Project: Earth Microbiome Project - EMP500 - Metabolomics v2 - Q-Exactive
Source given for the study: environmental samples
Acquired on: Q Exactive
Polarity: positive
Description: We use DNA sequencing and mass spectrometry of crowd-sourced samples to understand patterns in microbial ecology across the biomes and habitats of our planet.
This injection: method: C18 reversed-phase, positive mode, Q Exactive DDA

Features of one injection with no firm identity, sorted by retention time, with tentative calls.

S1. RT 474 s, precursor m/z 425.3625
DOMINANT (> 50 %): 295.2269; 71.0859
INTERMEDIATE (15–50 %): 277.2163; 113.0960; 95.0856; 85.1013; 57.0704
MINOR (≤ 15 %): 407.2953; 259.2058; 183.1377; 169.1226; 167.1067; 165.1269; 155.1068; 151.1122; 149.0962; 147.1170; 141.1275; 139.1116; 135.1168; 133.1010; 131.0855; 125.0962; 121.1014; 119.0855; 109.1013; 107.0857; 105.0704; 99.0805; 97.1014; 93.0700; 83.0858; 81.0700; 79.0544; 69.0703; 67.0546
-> C26H49O4+; most likely C26H48O4 as [M+H]+. No structure assigned.
Peaks:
  57.0704 C4H9+
  67.0546 C5H7+
  69.0703 C5H9+
  71.0859 C5H11+
  79.0544 C6H7+
  81.0700 C6H9+
  83.0858 C6H11+
  85.1013 C6H13+
  93.0700 C7H9+
  95.0856 C7H11+
  97.1014 C7H13+
  99.0805 C6H11O+
  105.0704 C8H9+
  107.0857 C8H11+
  109.1013 C8H13+
  113.0960 C7H13O+
  119.0855 C9H11+
  121.1014 C9H13+
  125.0962 C8H13O+
  131.0855 C10H11+
  133.1010 C10H13+
  135.1168 C10H15+
  139.1116 C9H15O+
  141.1275 C9H17O+
  147.1170 C11H15+
  149.0962 C10H13O+
  151.1122 C10H15O+
  155.1068 C9H15O2+
  165.1269 C11H17O+
  167.1067 C10H15O2+
  169.1226 C10H17O2+
  183.1377 C11H19O2+
  295.2269 C18H31O3+ (loss of C8H18O)

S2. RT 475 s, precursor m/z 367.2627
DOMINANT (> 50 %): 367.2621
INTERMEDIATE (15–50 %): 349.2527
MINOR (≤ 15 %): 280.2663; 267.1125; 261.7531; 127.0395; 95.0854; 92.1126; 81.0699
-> Ion formula probably C25H35O2+.
Possible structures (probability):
  16% Bipolaricin G, CC(=CC1CC(C)C2(CCC3(C)CC4C(C)=CC(=O)C4C(C)=CCC32)O1)CO as [M+H-H2O]+
  8% 6-epiophiobolin I, CC(C)=CC1CC(C)C2(CCC3(C)CC4C(C)=CC(=O)C4C(CO)=CCC32)O1 as [M+H-H2O]+
  6% CCC12CCC3C4CCC(=O)C(C)=C4C4CC4C3C1C1CC1C21CCCO1 as [M+H]+
  70% other
Peaks:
  81.0699 C6H9+
  95.0854 C7H11+
  349.2527 C25H33O+ (loss of H2O)
  367.2621 C25H35O2+ (precursor)

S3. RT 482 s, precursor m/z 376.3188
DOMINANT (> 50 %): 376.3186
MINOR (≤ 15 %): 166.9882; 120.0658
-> Ion formula C22H43NNaO2+; adduct and structure open. This ion alone may not settle the call.

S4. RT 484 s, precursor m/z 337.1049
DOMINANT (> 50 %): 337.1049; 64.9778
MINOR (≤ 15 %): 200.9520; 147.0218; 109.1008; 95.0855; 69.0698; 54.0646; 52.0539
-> Fragments with one fitting formula: 109.1008 C8H13+, 95.0855 C7H11+, 69.0698 C5H9+.

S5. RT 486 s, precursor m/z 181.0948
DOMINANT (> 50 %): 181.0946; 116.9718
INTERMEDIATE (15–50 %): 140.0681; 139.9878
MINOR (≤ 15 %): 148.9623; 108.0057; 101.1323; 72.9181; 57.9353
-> Ion formula probably C7H14N2NaO2+. Much of the strong signal is not assigned to this ion.

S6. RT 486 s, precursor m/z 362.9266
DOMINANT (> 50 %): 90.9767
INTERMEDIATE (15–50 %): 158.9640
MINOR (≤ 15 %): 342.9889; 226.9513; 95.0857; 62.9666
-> Reads as salt cluster ion (C5H5O10Na6+).

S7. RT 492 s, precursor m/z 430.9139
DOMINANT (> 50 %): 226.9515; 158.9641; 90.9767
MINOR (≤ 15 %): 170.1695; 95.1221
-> Reads as salt cluster ion (C6H6O12Na7+).

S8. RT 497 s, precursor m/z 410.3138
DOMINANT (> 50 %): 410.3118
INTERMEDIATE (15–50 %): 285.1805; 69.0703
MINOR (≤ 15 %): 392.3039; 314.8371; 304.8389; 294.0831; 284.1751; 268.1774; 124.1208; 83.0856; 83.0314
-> Precursor loses H2O to 392.3039. Fragments with one fitting formula: 83.0856 C6H11+, 69.0703 C5H9+. Candidate ion formulas, none certain: C24H41N3NaO+ (54% of fragment height).
